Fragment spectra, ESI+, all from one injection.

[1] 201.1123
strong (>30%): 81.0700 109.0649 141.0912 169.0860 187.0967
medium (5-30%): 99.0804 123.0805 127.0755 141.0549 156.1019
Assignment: Precursor loses CH4O to 169.0860, C2H4O2 to 141.0912. Best ion formula, uncertain: C10H17O4+. The call may need more than this one scan. RT = 0.8 min

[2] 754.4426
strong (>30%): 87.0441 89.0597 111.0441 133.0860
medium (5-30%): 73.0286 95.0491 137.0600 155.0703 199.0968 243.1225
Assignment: Best ion formula, uncertain: C32H68NO18+. Another ion of the same compound would help confirm this. RT = 2.7 min

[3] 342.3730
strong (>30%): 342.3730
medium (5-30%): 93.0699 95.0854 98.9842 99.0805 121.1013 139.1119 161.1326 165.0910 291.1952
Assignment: By mass alone: 139.1119 C9H15O+, 121.1013 C9H13+, 95.0854 C7H11+. No formula scored well. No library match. RT = 4.7 min

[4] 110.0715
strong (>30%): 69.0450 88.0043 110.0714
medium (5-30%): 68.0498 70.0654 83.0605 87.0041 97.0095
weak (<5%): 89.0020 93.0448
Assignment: Precursor loses NH3 to 93.0448, HCN to 83.0605. The ion is C5H8N3+. RT = 7.1 min

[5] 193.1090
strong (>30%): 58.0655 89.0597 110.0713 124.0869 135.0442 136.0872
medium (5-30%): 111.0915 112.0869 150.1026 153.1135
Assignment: Precursor loses HNCO to 150.1026. By mass alone: 124.0869 C6H10N3+, 89.0597 C4H9O2+, 58.0655 C3H8N+. Possible markers: 89.0597 (polyethylene glycol unit). No formula scored well. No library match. RT = 8.3 min

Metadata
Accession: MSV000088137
